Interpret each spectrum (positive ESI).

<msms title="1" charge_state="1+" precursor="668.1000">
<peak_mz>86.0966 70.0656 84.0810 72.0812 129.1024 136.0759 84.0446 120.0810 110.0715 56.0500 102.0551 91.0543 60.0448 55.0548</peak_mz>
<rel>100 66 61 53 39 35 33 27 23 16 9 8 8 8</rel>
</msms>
By mass alone: 136.0759 C8H10NO+, 129.1024 C6H13N2O+, 120.0810 C8H10N+, 110.0715 C5H8N3+, 102.0551 C4H8NO2+, 91.0543 C7H7+, 86.0966 C5H12N+, 84.0810 C5H10N+, 84.0446 C4H6NO+, 72.0812 C4H10N+, 70.0656 C4H8N+, 60.0448 C2H6NO+, 56.0500 C3H6N+, 55.0548 C4H7+. Often a marker: 136.0759 (tyrosine immonium), 120.0810 (phenylalanine immonium), 110.0715 (histidine immonium); isomers are possible. tR 274 s.

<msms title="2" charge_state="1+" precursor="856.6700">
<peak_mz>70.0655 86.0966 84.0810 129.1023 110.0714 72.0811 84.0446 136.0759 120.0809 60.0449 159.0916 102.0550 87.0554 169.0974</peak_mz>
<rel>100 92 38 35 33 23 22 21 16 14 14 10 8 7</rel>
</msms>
By mass alone: 169.0974 C8H13N2O2+, 159.0916 C10H11N2+, 136.0759 C8H10NO+, 129.1023 C6H13N2O+, 120.0809 C8H10N+, 110.0714 C5H8N3+, 102.0550 C4H8NO2+, 87.0554 C3H7N2O+, 86.0966 C5H12N+, 84.0810 C5H10N+, 84.0446 C4H6NO+, 72.0811 C4H10N+, 70.0655 C4H8N+, 60.0449 C2H6NO+. Often a marker: 136.0759 (tyrosine immonium), 120.0809 (phenylalanine immonium), 110.0714 (histidine immonium); isomers are possible. tR 275 s.

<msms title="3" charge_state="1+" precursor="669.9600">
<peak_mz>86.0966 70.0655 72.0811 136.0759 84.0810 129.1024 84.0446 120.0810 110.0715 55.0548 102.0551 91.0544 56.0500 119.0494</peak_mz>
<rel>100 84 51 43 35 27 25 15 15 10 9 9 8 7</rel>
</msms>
By mass alone: 136.0759 C8H10NO+, 129.1024 C6H13N2O+, 120.0810 C8H10N+, 110.0715 C5H8N3+, 102.0551 C4H8NO2+, 91.0544 C7H7+, 86.0966 C5H12N+, 84.0810 C5H10N+, 84.0446 C4H6NO+, 72.0811 C4H10N+, 70.0655 C4H8N+, 56.0500 C3H6N+, 55.0548 C4H7+. Often a marker: 136.0759 (tyrosine immonium), 120.0810 (phenylalanine immonium), 110.0715 (histidine immonium); isomers are possible. tR 275 s.

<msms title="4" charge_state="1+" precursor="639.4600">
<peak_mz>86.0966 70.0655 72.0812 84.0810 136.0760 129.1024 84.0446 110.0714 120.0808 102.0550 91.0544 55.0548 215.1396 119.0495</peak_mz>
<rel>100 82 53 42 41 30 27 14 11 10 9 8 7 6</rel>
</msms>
By mass alone: 136.0760 C8H10NO+, 129.1024 C6H13N2O+, 120.0808 C8H10N+, 110.0714 C5H8N3+, 102.0550 C4H8NO2+, 91.0544 C7H7+, 86.0966 C5H12N+, 84.0810 C5H10N+, 84.0446 C4H6NO+, 72.0812 C4H10N+, 70.0655 C4H8N+, 55.0548 C4H7+. Often a marker: 136.0760 (tyrosine immonium), 84.0810 (lysine or pipecolate immonium), 84.0446 (glutamate or glutamine fragment); isomers are possible. tR 279 s.

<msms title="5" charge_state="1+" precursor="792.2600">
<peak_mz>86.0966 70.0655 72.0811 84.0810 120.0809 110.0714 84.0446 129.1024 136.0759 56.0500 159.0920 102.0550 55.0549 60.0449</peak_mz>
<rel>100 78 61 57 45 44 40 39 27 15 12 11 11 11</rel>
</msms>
By mass alone: 159.0920 C10H11N2+, 136.0759 C8H10NO+, 129.1024 C6H13N2O+, 120.0809 C8H10N+, 110.0714 C5H8N3+, 102.0550 C4H8NO2+, 86.0966 C5H12N+, 84.0810 C5H10N+, 84.0446 C4H6NO+, 72.0811 C4H10N+, 70.0655 C4H8N+, 60.0449 C2H6NO+, 56.0500 C3H6N+, 55.0549 C4H7+. Often a marker: 136.0759 (tyrosine immonium), 120.0809 (phenylalanine immonium), 110.0714 (histidine immonium); isomers are possible. tR 288 s.

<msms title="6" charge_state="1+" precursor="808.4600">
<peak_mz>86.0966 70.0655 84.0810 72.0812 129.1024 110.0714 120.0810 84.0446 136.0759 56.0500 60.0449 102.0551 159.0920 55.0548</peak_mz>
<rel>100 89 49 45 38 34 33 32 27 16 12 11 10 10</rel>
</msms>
By mass alone: 159.0920 C10H11N2+, 136.0759 C8H10NO+, 129.1024 C6H13N2O+, 120.0810 C8H10N+, 110.0714 C5H8N3+, 102.0551 C4H8NO2+, 86.0966 C5H12N+, 84.0810 C5H10N+, 84.0446 C4H6NO+, 72.0812 C4H10N+, 70.0655 C4H8N+, 60.0449 C2H6NO+, 56.0500 C3H6N+, 55.0548 C4H7+. Often a marker: 136.0759 (tyrosine immonium), 120.0810 (phenylalanine immonium), 110.0714 (histidine immonium); isomers are possible. tR 292 s.

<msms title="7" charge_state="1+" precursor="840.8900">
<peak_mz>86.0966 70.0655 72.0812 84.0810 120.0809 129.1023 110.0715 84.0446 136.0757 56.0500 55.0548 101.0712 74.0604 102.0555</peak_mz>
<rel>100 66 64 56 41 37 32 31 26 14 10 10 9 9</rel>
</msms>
By mass alone: 136.0757 C8H10NO+, 129.1023 C6H13N2O+, 120.0809 C8H10N+, 110.0715 C5H8N3+, 102.0555 C4H8NO2+, 101.0712 C4H9N2O+, 86.0966 C5H12N+, 84.0810 C5H10N+, 84.0446 C4H6NO+, 74.0604 C3H8NO+, 72.0812 C4H10N+, 70.0655 C4H8N+, 56.0500 C3H6N+, 55.0548 C4H7+. Often a marker: 136.0757 (tyrosine immonium), 120.0809 (phenylalanine immonium), 110.0715 (histidine immonium); isomers are possible. tR 292 s.

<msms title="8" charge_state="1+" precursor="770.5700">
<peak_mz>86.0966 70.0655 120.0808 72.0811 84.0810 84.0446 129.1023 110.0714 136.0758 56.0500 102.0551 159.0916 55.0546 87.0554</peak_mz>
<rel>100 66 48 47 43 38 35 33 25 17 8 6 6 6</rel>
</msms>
Best ion formula, uncertain: C43H81NO8P+. (p = 0.56). tR 338 s.
Annotated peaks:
  m/z 136.0758 C8H10NO+
  m/z 120.0808 C8H10N+
  m/z 102.0551 C4H8NO2+
  m/z 86.0966 C5H12N+
  m/z 84.0810 C5H10N+
  m/z 84.0446 C4H6NO+
  m/z 72.0811 C4H10N+
  m/z 70.0655 C4H8N+
  m/z 56.0500 C3H6N+
  m/z 55.0546 C4H7+

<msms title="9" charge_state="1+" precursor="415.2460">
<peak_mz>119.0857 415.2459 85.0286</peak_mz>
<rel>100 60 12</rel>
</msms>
Candidate ion formulas, none certain: C23H36NaO5+ 0.10. By mass alone: 119.0857 C9H11+, 85.0286 C4H5O2+. tR 364 s.

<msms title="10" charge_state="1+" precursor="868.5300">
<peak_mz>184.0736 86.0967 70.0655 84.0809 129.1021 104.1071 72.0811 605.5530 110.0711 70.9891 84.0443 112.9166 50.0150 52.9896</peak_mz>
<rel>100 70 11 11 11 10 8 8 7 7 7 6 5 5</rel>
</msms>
By mass alone: 129.1021 C6H13N2O+, 110.0711 C5H8N3+, 104.1071 C5H14NO+, 86.0967 C5H12N+, 84.0809 C5H10N+, 84.0443 C4H6NO+, 72.0811 C4H10N+, 70.0655 C4H8N+. tR 422 s.

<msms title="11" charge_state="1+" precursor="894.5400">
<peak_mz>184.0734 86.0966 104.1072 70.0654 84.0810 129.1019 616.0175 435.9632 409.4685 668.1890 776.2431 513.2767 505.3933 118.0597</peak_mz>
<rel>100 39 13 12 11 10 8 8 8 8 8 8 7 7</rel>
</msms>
By mass alone: 104.1072 C5H14NO+, 86.0966 C5H12N+, 84.0810 C5H10N+, 70.0654 C4H8N+. tR 426 s.

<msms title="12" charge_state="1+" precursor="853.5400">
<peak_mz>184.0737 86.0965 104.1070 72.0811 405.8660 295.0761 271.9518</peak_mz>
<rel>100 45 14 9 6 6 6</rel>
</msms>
By mass alone: 104.1070 C5H14NO+, 86.0965 C5H12N+, 72.0811 C4H10N+. tR 430 s.

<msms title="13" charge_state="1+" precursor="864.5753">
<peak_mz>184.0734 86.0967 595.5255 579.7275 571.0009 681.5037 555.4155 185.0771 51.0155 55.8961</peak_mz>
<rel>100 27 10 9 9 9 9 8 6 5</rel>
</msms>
Best ion formula, uncertain: C46H84NNaO10P+. This ion alone may not settle the call. (p = 0.62). tR 496 s.
Annotated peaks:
  m/z 681.5037 C43H70O4P+
  m/z 86.0967 C5H12N+

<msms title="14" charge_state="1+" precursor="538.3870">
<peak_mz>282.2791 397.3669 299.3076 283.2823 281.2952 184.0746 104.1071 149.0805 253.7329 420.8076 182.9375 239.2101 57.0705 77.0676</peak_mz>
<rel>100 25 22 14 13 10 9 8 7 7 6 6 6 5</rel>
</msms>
Best ion formula, uncertain: C27H57NO7P+. (p = 0.56). tR 509 s.
Annotated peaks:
  m/z 397.3669 C25H49O3+
  m/z 282.2791 C18H36NO+
  m/z 149.0805 C6H13O4+
  m/z 104.1071 C5H14NO+
  m/z 57.0705 C4H9+

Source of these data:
Organism: Mus musculus
Instrument: Q Exactive
Material: colon
Method: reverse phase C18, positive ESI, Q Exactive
Extract: methanol-water (1:1)
Data set: ABX 3D Mouse Plates 1-16
